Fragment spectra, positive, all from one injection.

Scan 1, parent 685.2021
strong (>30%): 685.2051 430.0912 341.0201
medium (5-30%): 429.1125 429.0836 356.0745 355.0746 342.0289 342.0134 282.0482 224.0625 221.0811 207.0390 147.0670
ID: Likely siloxane background ion. A better scan would help confirm this. Confidence 0.93. Retention 36.7 min.

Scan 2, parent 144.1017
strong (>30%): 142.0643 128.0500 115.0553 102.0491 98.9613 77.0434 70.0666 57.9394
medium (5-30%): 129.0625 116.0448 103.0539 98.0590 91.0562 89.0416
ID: Best ion formula, uncertain: C7H14NO2+. This spectrum alone may not be enough to confirm it. Some main peaks are unassigned, so the spectrum may be mixed. Retention 36.7 min.

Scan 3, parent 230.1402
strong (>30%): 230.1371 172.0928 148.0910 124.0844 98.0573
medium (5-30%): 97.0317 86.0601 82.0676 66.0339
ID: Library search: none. No formula scored well. Fragments with one fitting formula: 86.0601 C4H8NO+, 66.0339 C4H4N+. Retention 36.7 min.

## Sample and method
Source given for the study: vinegar
Instrument: Agilent 5977B,  TripleTOF5600
Material: commercial vinegar
Data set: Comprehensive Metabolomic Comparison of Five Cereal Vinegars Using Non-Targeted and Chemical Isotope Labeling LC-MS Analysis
